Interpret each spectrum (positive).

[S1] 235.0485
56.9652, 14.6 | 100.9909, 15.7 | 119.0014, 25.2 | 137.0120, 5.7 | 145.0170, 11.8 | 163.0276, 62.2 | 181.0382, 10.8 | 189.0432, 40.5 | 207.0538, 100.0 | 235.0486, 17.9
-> Reads as metal adduct ion. RT 0.4 min.

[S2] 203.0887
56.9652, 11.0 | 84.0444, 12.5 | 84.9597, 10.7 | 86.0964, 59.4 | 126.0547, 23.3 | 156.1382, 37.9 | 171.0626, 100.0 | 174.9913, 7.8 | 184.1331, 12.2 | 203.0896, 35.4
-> Mass differences fit CH4O to 171.0626. Low-mass fragments fit 84.0444 C4H6NO+. No confident formula. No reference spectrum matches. RT 0.4 min.

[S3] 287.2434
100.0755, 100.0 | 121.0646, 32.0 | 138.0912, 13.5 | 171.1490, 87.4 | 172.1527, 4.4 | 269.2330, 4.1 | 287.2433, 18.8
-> [M+H]+ of C14H30N4O2; best candidate, uncertain: N1,N12-Diacetylspermine, CC(=O)NCCCNCCCCNCCCNC(C)=O. RT 0.4 min.
Structure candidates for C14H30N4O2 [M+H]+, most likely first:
- N1,N12-Diacetylspermine, CC(=O)NCCCNCCCCNCCCNC(C)=O 64%
- none of these 36%
Peaks:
- 287.2433 = precursor
- 269.2330 = C14H29N4O+ (H2O lost)
- 171.1490 = C9H19N2O+ (C5H12N2O lost)
- 138.0912 = C8H12NO+ (C6H19N3O lost)
- 121.0646 = C8H9O+ (C6H22N4O lost)
- 100.0755 = C5H10NO+ (C9H21N3O lost)

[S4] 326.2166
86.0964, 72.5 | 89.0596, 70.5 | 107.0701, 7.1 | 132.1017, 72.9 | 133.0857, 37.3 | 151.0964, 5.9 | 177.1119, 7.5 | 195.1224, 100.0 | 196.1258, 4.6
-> Best ion formula, uncertain: C14H32NO7+. Another ion of the same compound would help confirm this. RT 0.4 min.
Peaks:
- 195.1224 = C8H19O5+ (C6H13NO2 lost)
- 177.1119 = C8H17O4+ (C6H15NO3 lost)
- 151.0964 = C6H15O4+ (C8H17NO3 lost)
- 132.1017 = C6H14NO2+ (C8H18O5 lost)
- 107.0701 = C4H11O3+
- 89.0596 = C4H9O2+
- 86.0964 = C5H12N+

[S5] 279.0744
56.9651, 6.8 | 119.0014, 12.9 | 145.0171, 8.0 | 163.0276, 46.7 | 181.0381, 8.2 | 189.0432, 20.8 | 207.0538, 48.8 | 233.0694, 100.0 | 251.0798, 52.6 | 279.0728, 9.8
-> Reads as metal adduct ion. RT 0.4 min.

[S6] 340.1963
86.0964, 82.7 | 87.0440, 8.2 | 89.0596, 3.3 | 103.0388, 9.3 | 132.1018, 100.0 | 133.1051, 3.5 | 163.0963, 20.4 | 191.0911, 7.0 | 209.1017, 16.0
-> Best ion formula, uncertain: C14H30NO8+. RT 0.4 min.
Peaks:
- 209.1017 = C8H17O6+ (C6H13NO2 lost)
- 191.0911 = C8H15O5+ (C6H15NO3 lost)
- 163.0963 = C7H15O4+ (C7H15NO4 lost)
- 132.1018 = C6H14NO2+
- 103.0388 = C4H7O3+
- 87.0440 = C4H7O2+
- 86.0964 = C5H12N+

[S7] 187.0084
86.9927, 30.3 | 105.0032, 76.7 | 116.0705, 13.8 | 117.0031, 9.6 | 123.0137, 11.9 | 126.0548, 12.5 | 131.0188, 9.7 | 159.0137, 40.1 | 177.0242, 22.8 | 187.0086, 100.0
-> Mass differences fit CO to 159.0137. No confident formula. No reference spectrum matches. RT 0.4 min.

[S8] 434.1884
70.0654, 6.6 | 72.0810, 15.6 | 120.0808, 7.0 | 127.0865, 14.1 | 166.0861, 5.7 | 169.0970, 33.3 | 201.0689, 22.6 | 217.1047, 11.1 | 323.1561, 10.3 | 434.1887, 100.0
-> Ion C17H32N5O4S2+, likely [M+H]+ of C17H31N5O4S2; structure open. Likely class: Carboxylic acids and derivatives. RT 0.5 min.
Peaks:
- 434.1887 = precursor
- 323.1561 = C12H27N4O2S2+ (C5H5NO2 lost)
- 217.1047 = C14H17S+
- 169.0970 = C8H13N2O2+
- 166.0861 = C9H12NO2+
- 127.0865 = C6H11N2O+
- 120.0808 = C8H10N+
- 72.0810 = C4H10N+
- 70.0654 = C4H8N+

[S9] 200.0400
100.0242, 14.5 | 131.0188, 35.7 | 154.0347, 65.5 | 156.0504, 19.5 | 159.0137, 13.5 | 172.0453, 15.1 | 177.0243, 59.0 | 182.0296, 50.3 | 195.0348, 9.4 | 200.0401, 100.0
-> Mass differences fit H2O to 182.0296, CO to 172.0453, CO2 to 156.0504, CH2O2 to 154.0347. No confident formula. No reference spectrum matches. RT 0.4 min.

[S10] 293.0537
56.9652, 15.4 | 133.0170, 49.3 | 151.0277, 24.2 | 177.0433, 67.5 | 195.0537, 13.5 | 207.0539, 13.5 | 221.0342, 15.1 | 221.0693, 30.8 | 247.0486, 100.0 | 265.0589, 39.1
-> Reads as calcium adduct ion (CaC9H17O8+). RT 0.5 min.

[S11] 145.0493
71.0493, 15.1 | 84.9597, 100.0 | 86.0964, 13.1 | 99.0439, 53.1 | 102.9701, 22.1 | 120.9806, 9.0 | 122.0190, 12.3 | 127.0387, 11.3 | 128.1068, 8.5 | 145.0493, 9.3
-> Mass differences fit H2O to 127.0387, CH2O2 to 99.0439, C2H2O3 to 71.0493. Low-mass fragments fit 71.0493 C4H7O+. No confident formula. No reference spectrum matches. RT 0.4 min.

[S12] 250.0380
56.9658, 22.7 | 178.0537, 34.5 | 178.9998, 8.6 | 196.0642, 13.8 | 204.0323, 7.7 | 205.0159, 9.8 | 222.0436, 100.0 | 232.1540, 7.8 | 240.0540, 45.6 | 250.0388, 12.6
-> Reads as calcium adduct ion (CaC10H12NO4+). RT 0.5 min.

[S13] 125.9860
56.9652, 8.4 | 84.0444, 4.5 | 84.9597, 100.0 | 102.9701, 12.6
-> Reads as calcium adduct ion (CaC3H4NO2+). RT 0.6 min.

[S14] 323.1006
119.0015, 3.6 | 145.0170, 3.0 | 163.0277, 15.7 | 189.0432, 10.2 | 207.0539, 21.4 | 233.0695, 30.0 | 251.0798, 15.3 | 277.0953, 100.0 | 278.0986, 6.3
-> Reads as metal adduct ion. RT 0.6 min.

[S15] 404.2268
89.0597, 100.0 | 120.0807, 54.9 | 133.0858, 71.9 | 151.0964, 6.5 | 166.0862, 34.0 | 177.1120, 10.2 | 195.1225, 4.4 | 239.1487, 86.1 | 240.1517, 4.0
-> Ranked ion formulas (unconfirmed): C19H34NO8+ 0.85. If right, neutral C19H30O8, [M+NH4]+. Under C19H34NO8+: fragment formulas: 239.1487 C10H23O6+, 195.1225 C8H19O5+, 177.1120 C8H17O4+, 166.0862 C9H12NO2+, 151.0964 C6H15O4+, 89.0597 C4H9O2+. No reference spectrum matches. RT 0.5 min.

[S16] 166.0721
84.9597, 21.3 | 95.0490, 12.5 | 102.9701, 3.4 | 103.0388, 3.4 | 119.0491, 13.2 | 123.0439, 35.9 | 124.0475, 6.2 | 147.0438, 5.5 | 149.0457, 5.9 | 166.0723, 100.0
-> Ion C6H8N5O+, likely [M+H]+ of C6H7N5O; structure open. RT 0.4 min.

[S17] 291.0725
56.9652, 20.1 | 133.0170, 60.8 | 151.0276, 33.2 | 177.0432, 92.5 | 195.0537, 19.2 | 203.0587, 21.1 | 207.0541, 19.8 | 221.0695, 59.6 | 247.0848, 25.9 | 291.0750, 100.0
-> Reads as calcium adduct ion (CaC8H20O7Na+). RT 0.6 min.

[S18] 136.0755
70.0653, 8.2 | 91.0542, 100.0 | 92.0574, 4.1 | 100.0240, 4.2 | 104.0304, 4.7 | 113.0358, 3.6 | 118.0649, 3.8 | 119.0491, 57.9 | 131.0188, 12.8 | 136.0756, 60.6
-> The ion is C8H10NO+. This scan alone may not settle the call. RT 0.4 min.
Peaks:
- 136.0756 = precursor
- 119.0491 = C8H7O+ (NH3 lost)
- 91.0542 = C7H7+ (CH3NO lost)
- 70.0653 = C4H8N+ (C4H2O lost)

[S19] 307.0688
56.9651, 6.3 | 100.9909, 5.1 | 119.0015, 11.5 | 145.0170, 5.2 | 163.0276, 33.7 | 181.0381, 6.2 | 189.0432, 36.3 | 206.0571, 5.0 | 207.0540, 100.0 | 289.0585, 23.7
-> Reads as metal adduct ion. RT 0.4 min.

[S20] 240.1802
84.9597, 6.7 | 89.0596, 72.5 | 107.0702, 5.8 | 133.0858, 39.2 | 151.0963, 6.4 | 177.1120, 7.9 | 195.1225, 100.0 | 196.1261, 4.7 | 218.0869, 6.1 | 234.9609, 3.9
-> Likely 3,6,9,12-Tetraoxatetradecan-1-ol, CCOCCOCCOCCOCCO (C10H22O5, [M+NH4]+). Likely class: Organooxygen compounds. RT 0.4 min.
Structure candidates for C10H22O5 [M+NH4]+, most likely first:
- 3,6,9,12-Tetraoxatetradecan-1-ol, CCOCCOCCOCCOCCO 72%
- none of these 28%
Peaks:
- 195.1225 = C8H19O5+ (C2H7N lost)
- 177.1120 = C8H17O4+ (C2H9NO lost)
- 151.0963 = C6H15O4+ (C4H11NO lost)
- 107.0702 = C4H11O3+ (C6H15NO2 lost)
- 89.0596 = C4H9O2+ (C6H17NO3 lost)

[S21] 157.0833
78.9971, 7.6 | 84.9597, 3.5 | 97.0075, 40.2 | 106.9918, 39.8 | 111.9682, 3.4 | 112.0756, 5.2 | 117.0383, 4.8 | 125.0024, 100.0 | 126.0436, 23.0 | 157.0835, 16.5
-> Best ion formula, uncertain: C6H14NaO3+. This scan alone may not settle the call. Some main peaks are unassigned, so the spectrum may be mixed. RT 0.5 min.

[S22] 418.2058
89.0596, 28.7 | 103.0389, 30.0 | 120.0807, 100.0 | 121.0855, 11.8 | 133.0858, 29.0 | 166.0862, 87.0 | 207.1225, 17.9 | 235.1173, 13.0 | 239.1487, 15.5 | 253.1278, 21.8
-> Ranked ion formulas (unconfirmed): C19H32NO9+ 0.81. If right, neutral C19H28O9, [M+NH4]+. Under C19H32NO9+: peaks explained: 253.1278 C10H21O7+, 239.1487 C10H23O6+, 235.1173 C10H19O6+, 207.1225 C9H19O5+, 166.0862 C9H12NO2+, 103.0389 C4H7O3+, 89.0596 C4H9O2+. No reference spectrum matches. RT 0.5 min.

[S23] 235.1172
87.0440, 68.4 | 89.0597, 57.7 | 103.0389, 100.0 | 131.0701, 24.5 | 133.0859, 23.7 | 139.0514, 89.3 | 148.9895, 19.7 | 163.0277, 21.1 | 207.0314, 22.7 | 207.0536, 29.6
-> Mass differences fit C6H10O4 to 89.0597. Low-mass fragments fit 131.0701 C6H11O3+, 103.0389 C4H7O3+, 89.0597 C4H9O2+, 87.0440 C4H7O2+. No confident formula. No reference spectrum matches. RT 0.5 min.

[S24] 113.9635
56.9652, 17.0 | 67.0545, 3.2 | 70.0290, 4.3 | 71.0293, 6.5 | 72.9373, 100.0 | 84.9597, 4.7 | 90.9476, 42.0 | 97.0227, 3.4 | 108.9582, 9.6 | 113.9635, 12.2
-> Reads as iron adduct ion (FeC2H4NO+). RT 0.6 min.

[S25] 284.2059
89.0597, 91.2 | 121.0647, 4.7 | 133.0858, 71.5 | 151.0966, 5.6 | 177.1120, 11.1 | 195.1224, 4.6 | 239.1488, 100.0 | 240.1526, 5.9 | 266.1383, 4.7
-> [M+NH4]+ of C12H26O6; best candidate, uncertain: 3,6,9,12,15-Pentaoxaheptadecan-1-ol, CCOCCOCCOCCOCCOCCO. Likely class: Organooxygen compounds. RT 0.6 min.
Structure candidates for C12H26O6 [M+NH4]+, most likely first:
- 3,6,9,12,15-Pentaoxaheptadecan-1-ol, CCOCCOCCOCCOCCOCCO 55%
- none of these 45%
Peaks:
- 239.1488 = C10H23O6+ (C2H7N lost)
- 195.1224 = C8H19O5+ (C4H11NO lost)
- 151.0966 = C6H15O4+ (C6H15NO2 lost)
- 121.0647 = C8H9O+ (C4H21NO5 lost)
- 89.0597 = C4H9O2+ (C8H21NO4 lost)

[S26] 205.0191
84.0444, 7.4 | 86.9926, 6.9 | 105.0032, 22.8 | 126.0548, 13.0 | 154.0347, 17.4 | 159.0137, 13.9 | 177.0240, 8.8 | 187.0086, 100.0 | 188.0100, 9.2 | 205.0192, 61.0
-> Mass differences fit H2O to 187.0086, CH2O2 to 159.0137. Ranked ion formulas (unconfirmed): C6H10N2O2PS+ 0.10. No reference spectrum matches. RT 0.4 min.

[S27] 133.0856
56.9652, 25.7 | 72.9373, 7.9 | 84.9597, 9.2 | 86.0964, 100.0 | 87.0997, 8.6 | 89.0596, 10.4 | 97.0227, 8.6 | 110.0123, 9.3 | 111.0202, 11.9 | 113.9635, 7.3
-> Low-mass fragments fit 89.0596 C4H9O2+. No confident formula. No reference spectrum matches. RT 0.6 min.

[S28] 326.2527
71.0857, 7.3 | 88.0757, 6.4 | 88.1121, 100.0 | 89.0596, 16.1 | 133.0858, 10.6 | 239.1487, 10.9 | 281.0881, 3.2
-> Best ion formula, uncertain: C15H36NO6+. The call may need more than this one scan. RT 0.6 min.
Peaks:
- 239.1487 = C10H23O6+ (C5H13N lost)
- 89.0596 = C4H9O2+
- 71.0857 = C5H11+

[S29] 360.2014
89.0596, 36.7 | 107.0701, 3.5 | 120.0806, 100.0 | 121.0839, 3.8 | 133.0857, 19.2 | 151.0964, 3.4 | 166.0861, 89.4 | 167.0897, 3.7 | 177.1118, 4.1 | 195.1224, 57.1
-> Ranked ion formulas (unconfirmed): C17H30NO7+ 0.89. Under C17H30NO7+: assigned ions: 195.1224 C8H19O5+, 177.1118 C8H17O4+, 166.0861 C9H12NO2+, 89.0596 C4H9O2+. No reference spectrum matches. RT 0.5 min.

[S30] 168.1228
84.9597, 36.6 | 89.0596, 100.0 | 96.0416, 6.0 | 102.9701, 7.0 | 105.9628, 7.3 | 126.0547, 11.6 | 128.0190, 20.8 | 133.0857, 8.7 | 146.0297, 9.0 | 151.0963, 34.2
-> [M+NH4]+ of C6H14O4; best candidate, uncertain: Triethylene glycol, OCCOCCOCCO. Likely class: Organooxygen compounds. RT 0.4 min.
Structure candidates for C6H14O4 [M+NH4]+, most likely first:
- Triethylene glycol, OCCOCCOCCO 70%
- 1-[1-(1-hydroxyethoxy)ethoxy]ethanol, CC(O)OC(C)OC(C)O 4%
- none of these 26%
Peaks:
- 151.0963 = C6H15O4+ (NH3 lost)
- 89.0596 = C4H9O2+ (C2H9NO2 lost)

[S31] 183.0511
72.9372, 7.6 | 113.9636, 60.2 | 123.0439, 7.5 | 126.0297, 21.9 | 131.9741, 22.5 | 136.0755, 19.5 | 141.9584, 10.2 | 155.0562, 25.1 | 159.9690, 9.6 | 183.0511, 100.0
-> Best ion formula, uncertain: C6H7N4O3+. RT 0.4 min.

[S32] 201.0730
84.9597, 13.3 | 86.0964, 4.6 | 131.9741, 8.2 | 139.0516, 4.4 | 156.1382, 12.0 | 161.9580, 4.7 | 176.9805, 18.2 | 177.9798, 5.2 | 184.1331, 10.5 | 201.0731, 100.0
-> No confident formula. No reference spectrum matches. RT 0.6 min.

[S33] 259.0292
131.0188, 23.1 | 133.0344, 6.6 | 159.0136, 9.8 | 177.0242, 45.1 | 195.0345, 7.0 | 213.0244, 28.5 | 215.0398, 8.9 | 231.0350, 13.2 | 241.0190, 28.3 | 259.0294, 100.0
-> Mass differences fit H2O to 241.0190, CO to 231.0350, CO2 to 215.0398, CH2O2 to 213.0244. Ranked ion formulas (unconfirmed): C9H12N2O3PS+ 0.12. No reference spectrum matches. RT 0.4 min.

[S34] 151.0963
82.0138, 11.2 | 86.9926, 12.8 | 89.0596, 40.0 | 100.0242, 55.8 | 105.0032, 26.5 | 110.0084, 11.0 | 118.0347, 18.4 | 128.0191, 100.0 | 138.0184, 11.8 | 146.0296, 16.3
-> The ion is C6H15O4+. Some main peaks are unassigned, so the spectrum may be mixed. RT 0.5 min.

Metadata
Organism: Homo sapiens
Mass spectrometer: Q Exactive
Study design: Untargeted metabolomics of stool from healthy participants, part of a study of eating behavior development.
Method: C18 RP-UHPLC, Q Exactive, positive mode
Clinical group: healthy
Material: stool
Extract: ethanol-water (9:1)
Data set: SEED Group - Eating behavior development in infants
